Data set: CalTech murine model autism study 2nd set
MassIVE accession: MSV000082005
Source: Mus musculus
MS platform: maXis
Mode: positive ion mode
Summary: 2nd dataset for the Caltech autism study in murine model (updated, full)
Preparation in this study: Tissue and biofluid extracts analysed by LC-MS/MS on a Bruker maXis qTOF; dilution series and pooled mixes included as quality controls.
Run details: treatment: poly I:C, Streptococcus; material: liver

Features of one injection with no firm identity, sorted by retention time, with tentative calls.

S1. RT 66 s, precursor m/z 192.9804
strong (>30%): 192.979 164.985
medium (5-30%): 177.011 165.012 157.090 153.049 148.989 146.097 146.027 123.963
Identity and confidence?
Precursor loses CO to 164.985. No formula scored well. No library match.

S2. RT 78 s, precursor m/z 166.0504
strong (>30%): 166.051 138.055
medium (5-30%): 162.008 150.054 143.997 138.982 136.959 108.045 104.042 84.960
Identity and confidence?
C8H8NO3+; most likely C8H7NO3 as [M+H]+. No structure assigned.

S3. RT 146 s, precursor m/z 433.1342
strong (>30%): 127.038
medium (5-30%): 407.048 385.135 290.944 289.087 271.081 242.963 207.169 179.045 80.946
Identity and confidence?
C18H25O12+; most likely C18H24O12 as [M+H]+. No structure assigned.

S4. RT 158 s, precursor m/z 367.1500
strong (>30%): 367.155 [C17H23N2O7+ precursor] 349.139 [C17H21N2O6+] 229.100 188.072 [C11H10NO2+]
medium (5-30%): 332.118 331.127 276.128 156.080 146.063 144.081 [C10H10N+]
What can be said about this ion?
Likely 1-beta-D-Glucopyranosyl-L-tryptophan, NC(Cc1cn(C2OC(CO)C(O)C(O)C2O)c2ccccc12)C(=O)O or a close isomer (C17H22N2O7, [M+H]+). This scan alone may not settle the call.
Possible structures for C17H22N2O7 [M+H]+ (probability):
- 1-beta-D-Glucopyranosyl-L-tryptophan, NC(Cc1cn(C2OC(CO)C(O)C(O)C2O)c2ccccc12)C(=O)O 0.17
- Tryptophan 2-C-mannoside, NC(Cc1c(C2OC(CO)C(O)C(O)C2O)[nH]c2ccccc12)C(=O)O 0.10
- not listed 0.73

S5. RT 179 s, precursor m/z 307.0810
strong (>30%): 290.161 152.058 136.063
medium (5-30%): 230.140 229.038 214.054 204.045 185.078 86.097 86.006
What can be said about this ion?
Low-mass fragments fit 86.097 C5H12N+. No formula scored well. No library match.

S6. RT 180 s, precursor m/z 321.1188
strong (>30%): 159.065 [C7H11O4+] 141.054 [C7H9O3+] 127.039 [C6H7O3+]
medium (5-30%): 319.134 213.107 160.071 136.932 128.042 113.059 98.062
What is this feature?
Best ion formula, uncertain: C13H21O9+.

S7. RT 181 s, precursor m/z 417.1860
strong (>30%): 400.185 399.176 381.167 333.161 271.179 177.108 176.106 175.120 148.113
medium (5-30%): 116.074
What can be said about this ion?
Precursor loses H2O to 399.176. Low-mass fragments fit 148.113 C10H14N+. No formula scored well. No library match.

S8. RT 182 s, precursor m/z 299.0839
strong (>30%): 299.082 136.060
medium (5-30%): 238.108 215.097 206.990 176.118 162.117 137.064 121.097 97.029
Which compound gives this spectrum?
Low-mass fragments fit 121.097 C4H13N2O2+, 97.029 C5H5O2+. No formula scored well. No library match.

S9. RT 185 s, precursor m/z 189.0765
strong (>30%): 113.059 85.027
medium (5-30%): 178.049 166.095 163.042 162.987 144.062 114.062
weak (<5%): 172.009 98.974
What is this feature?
Formula candidates: C9H9N4O+ (score 0.35, explains 37%). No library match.

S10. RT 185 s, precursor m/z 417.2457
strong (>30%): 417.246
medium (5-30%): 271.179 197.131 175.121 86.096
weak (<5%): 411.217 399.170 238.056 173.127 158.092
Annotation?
Low-mass fragments fit 86.096 C5H12N+. Often a marker: 86.096 (leucine or isoleucine immonium); isomers are possible. No formula scored well. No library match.

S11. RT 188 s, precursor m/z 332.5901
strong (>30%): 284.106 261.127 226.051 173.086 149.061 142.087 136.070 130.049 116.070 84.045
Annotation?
Low-mass fragments fit 130.049 C5H8NO3+, 84.045 C4H6NO+. Often a marker: 84.045 (glutamate or glutamine fragment); isomers are possible. No formula scored well. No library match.

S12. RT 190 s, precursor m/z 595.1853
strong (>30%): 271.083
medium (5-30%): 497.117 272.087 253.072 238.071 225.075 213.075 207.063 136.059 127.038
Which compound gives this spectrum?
Best ion formula, uncertain: C24H35O17+. This scan alone may not settle the call.

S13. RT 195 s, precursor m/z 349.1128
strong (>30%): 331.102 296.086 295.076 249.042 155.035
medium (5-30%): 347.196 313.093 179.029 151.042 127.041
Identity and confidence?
Precursor loses H2O to 331.102, 2 H2O to 313.093. Low-mass fragments fit 155.035 C7H7O4+. No formula scored well. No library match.

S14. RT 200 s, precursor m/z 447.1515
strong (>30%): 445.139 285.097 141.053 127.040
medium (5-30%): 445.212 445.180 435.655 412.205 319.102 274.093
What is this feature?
Precursor loses C6H10O5 to 285.097. Low-mass fragments fit 127.040 C6H7O3+. No formula scored well. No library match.

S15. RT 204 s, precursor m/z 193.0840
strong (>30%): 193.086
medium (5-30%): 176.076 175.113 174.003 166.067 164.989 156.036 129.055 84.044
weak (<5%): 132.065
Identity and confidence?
Low-mass fragments fit 129.055 C6H9O3+, 84.044 C4H6NO+. Often a marker: 84.044 (glutamate or glutamine fragment); isomers are possible. No formula scored well. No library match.

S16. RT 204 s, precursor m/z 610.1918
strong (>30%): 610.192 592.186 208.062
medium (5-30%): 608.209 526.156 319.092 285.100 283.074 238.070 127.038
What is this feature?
No formula scored well. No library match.

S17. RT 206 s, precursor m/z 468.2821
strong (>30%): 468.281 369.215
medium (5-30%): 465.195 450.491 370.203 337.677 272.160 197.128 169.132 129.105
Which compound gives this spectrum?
No formula scored well. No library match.

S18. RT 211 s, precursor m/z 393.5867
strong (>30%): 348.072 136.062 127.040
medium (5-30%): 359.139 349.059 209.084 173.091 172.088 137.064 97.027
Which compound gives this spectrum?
Low-mass fragments fit 127.040 C6H7O3+. No formula scored well. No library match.

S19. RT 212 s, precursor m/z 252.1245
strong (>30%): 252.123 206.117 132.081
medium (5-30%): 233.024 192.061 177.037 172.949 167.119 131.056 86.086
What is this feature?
Low-mass fragments fit 132.081 C9H10N+. No formula scored well. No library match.

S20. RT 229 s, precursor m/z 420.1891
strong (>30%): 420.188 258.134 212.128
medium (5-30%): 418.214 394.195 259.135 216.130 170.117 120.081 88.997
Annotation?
Low-mass fragments fit 120.081 C8H10N+. No formula scored well. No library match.

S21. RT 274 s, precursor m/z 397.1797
strong (>30%): 234.150 [C14H20NO2+]
medium (5-30%): 272.058 [C11H14NO5S+] 260.060 [C10H14NO5S+] 247.961 235.152 234.233 225.128 224.079 [C10H12N2O4+•] 216.137 167.026
What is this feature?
Best ion formula, uncertain: C19H29N2O5S+.

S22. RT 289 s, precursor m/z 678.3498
strong (>30%): 498.293 [C22H44NO11+] 481.285 480.280 462.267 126.024
medium (5-30%): 516.302 499.294 463.278 337.254 [C24H33O+] 319.243 [C24H31+]
What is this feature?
C32H56NO12S+; most likely C32H55NO12S as [M+H]+. No structure assigned. This scan alone may not settle the call.
Possible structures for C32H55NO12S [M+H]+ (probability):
- CC(CCC(=O)NCCS(=O)(=O)O)C1CCC2C3C(O)CC4CC(OC5OC(CO)C(O)C(O)C5O)CCC4(C)C3CC(O)C12C 0.15
- not listed 0.85

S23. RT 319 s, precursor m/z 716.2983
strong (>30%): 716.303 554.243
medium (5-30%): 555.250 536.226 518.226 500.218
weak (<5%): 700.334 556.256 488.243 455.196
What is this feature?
Precursor loses C6H10O5 to 554.243. No formula scored well. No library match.

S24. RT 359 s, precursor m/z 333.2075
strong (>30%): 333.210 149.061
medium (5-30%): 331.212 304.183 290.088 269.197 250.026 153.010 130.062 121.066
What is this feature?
Low-mass fragments fit 121.066 C8H9O+. Formula candidates: C20H29O4+ (score 0.43, explains 28%). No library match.

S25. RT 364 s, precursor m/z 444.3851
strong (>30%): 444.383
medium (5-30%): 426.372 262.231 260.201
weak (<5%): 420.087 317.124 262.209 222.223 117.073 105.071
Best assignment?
Best ion formula, uncertain: C29H50NO2+.

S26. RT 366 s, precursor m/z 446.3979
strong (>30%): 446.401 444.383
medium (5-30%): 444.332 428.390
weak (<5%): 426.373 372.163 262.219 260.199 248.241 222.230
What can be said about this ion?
Formula candidates: C29H52NO2+ (score 0.78, explains 34%). If right, neutral C29H51NO2, [M+H]+. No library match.

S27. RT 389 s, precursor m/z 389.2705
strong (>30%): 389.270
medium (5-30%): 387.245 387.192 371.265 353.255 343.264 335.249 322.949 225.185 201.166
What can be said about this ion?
Best ion formula, uncertain: C24H37O4+. This scan alone may not settle the call.

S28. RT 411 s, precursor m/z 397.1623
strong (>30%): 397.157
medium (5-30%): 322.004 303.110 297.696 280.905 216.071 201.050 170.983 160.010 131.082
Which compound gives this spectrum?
Low-mass fragments fit 131.082 C5H11N2O2+. No formula scored well. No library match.

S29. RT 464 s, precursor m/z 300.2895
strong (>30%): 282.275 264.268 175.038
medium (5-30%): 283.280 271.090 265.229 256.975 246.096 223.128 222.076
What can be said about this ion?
The ion is C18H38NO2+. Much of the strong signal is not assigned to this ion.

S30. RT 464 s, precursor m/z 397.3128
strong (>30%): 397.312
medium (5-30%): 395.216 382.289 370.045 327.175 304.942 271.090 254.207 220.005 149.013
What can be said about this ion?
Best ion formula, uncertain: C27H41O2+. This scan alone may not settle the call. Much of the strong signal is not assigned to this ion.

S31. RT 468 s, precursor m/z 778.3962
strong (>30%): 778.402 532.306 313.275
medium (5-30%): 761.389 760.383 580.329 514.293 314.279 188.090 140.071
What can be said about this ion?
Precursor loses H2O to 760.383. No formula scored well. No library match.

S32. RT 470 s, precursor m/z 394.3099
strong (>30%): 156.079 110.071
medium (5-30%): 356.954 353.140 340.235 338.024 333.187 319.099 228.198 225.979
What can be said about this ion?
No formula scored well. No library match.

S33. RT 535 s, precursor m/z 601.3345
strong (>30%): 341.307 [C21H41O3+]
medium (5-30%): 583.325 [C27H52O11P+] 342.307 155.010 [C3H8O5P+]
weak (<5%): 584.311 565.300 429.329 335.073 [C9H20O11P+] 267.264 173.023
What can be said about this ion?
Likely the lipid LPI 18:0 (C27H53O12P, [M+H]+).

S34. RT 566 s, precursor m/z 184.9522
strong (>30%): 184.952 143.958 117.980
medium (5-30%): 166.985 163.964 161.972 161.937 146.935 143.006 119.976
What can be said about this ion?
Reads as inorganic or metal-containing ion.
